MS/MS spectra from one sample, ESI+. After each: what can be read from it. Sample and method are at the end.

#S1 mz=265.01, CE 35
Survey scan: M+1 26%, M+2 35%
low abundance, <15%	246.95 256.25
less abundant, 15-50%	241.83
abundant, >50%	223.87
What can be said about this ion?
Reads as inorganic or metal-containing ion. Estimated probability 0.65. tR 9.7 min.

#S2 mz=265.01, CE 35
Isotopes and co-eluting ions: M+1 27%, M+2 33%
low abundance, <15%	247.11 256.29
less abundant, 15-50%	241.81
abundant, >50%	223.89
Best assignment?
Reads as inorganic or metal-containing ion. This scan alone may not settle the call. Estimated probability 0.78. tR 9.7 min.

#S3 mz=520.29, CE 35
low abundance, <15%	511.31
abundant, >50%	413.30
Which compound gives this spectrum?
Reads as multiply charged ion. This ion alone may not settle the call. Estimated probability 0.90. The spectrum may be mixed. tR 32.2 min.

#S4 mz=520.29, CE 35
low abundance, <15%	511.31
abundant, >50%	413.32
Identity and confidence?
Reads as multiply charged ion. This ion alone may not settle the call. Estimated probability 0.90. The spectrum may be mixed. tR 32.3 min.

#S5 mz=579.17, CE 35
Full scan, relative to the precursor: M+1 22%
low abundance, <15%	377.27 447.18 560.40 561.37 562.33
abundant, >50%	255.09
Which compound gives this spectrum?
Ion formula probably C27H31O14+. Estimated probability 0.71. tR 39.9 min.

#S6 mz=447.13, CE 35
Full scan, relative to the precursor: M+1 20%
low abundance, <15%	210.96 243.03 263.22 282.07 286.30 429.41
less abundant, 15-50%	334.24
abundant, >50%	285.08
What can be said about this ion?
Ion formula probably C22H23O10+. tR 41.9 min.

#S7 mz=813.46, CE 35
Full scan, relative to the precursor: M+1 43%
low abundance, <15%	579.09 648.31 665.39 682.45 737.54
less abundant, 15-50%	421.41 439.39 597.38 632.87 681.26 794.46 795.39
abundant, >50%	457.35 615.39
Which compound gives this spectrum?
Ion formula probably C42H69O15+. Estimated probability 0.57. tR 52.5 min.

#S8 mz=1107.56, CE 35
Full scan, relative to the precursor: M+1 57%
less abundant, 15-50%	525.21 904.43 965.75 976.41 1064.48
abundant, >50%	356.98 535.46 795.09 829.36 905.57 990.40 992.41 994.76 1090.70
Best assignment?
Ion formula probably C53H87O24+. This scan alone may not settle the call. tR 55.1 min.

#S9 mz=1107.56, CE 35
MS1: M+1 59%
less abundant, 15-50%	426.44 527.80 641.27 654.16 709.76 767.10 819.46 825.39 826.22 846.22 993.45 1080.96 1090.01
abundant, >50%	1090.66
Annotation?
Ion formula probably C53H87O24+. This scan alone may not settle the call. tR 55.2 min.

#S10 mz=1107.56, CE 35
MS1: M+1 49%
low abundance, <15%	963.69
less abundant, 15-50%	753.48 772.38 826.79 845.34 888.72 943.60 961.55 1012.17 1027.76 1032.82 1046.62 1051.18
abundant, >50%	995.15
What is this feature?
Ion formula probably C53H87O24+. This scan alone may not settle the call. tR 55.2 min.

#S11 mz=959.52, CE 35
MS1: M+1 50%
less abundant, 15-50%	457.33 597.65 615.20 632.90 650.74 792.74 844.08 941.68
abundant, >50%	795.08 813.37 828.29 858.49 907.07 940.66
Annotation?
Ion formula probably C48H79O19+. tR 55.2 min.

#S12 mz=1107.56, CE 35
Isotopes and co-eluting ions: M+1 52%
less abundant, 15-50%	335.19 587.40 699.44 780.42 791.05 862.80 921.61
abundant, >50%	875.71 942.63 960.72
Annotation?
Ion formula probably C53H87O24+. tR 55.3 min.

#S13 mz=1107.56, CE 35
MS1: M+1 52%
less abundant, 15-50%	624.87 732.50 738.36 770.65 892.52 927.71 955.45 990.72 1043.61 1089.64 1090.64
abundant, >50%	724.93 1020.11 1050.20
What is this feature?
Ion formula probably C53H87O24+. This scan alone may not settle the call. tR 55.3 min.

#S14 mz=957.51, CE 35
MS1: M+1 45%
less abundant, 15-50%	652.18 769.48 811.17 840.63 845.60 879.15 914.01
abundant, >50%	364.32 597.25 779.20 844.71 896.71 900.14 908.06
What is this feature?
Ion formula probably C48H77O19+. tR 58.2 min.

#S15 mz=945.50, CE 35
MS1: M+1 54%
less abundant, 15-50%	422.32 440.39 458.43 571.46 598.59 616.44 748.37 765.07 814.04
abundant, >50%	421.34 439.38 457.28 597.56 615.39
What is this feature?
Ion formula probably C47H77O19+. Estimated probability 0.57. tR 63.1 min.
Chance of each structure for C47H76O19 [M+H]+: 38% Kudzusaponin SA2, CC1(C)CC2C3=CCC4C5(C)CCC(OC6OC(C(=O)O)C(O)C(O)C6OC6OC(CO)C(O)C(O)C6O)C(C)(CO)C5CCC4(C)C3(C)CCC2(C)C(OC2OCC(O)C(O)C2O)C1O; 4% CC1(C)CC2C3=CCC4C5(C)CCC(OC6OC(C(=O)O)C(O)C(O)C6O)C(C)(CO)C5CCC4(C)C3(C)CCC2(C)C(OC2OCC(O)C(OC3OC(CO)C(O)C(O)C3O)C2O)C1O; 3% CC1(C)CC2C3=CCC4C5(C)CCC(OC6OC(C(=O)O)C(O)C(O)C6OC6OC(CO)C(O)C(O)C6O)C(C)(CO)C5CCC4(C)C3(C)CCC2(C)C(O)C1OC1OCC(O)C(O)C1O; 55% something else

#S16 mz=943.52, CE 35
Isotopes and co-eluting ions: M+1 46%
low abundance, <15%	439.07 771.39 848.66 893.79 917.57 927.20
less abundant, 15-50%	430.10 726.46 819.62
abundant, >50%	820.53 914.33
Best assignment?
Ion formula probably C48H79O18+. tR 66.6 min.

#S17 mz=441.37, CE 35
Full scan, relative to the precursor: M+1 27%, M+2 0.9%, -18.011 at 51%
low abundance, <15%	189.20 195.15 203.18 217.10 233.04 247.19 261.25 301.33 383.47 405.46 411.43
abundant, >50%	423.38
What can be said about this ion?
Ion formula probably C30H49O2+. This scan alone may not settle the call. tR 67.6 min.

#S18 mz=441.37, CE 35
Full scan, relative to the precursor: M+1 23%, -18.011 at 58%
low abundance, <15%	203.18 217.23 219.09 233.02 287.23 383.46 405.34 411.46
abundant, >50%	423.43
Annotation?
Ion formula probably C30H49O2+. This scan alone may not settle the call. tR 67.6 min.

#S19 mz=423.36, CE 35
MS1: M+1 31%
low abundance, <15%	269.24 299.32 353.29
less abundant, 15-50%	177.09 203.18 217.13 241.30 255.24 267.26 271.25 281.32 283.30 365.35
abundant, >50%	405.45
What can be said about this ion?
Ion formula probably C30H47O+. This ion alone may not settle the call. tR 67.7 min.

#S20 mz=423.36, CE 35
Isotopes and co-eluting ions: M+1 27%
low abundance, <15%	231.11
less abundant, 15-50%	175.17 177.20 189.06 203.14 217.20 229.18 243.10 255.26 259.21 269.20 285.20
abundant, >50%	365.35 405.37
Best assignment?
Ion formula probably C30H47O+. This ion alone may not settle the call. tR 67.8 min.

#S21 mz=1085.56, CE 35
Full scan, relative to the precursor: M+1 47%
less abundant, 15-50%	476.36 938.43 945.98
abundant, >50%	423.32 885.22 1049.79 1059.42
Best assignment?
Ion formula probably C54H85O22+. tR 68.4 min.

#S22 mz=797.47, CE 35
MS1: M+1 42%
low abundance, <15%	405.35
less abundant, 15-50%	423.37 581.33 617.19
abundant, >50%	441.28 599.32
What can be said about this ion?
Ion formula probably C42H69O14+. tR 68.6 min.

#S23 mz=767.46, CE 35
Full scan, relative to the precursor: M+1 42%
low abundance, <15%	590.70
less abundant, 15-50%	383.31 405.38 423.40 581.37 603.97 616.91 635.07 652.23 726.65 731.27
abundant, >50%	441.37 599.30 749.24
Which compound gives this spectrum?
Ion formula probably C41H67O13+. Estimated probability 0.54. tR 70.0 min.

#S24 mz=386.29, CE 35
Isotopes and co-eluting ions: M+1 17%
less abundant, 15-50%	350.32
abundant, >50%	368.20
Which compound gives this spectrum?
Ion formula probably C21H40NO5+. tR 71.2 min.

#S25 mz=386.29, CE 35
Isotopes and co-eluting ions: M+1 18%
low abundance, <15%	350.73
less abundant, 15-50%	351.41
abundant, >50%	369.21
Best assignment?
Ion formula probably C21H40NO5+. tR 71.3 min.

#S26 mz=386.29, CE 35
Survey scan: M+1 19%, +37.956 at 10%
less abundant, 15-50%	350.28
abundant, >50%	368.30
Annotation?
Ion formula probably C21H40NO5+. tR 72.6 min.

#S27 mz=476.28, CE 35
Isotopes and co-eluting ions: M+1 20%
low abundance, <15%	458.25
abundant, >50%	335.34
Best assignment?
Ion formula probably C23H43NO7P+. This scan alone may not settle the call. tR 74.1 min.

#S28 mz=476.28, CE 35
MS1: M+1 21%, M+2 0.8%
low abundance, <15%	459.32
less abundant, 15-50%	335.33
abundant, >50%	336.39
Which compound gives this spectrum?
Ion formula probably C23H43NO7P+. This scan alone may not settle the call. tR 74.2 min.

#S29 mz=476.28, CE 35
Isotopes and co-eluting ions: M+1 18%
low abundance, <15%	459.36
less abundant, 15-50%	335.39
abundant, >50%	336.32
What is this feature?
Ion formula probably C23H43NO7P+. This scan alone may not settle the call. tR 74.2 min.

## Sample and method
Listed for the study as a whole: food metagenome, blank sample
Acquired on: LTQ-FT (Thermo Fisher Scientific)
Sample metadata: food: Natto; organism: food metagenome
Dataset: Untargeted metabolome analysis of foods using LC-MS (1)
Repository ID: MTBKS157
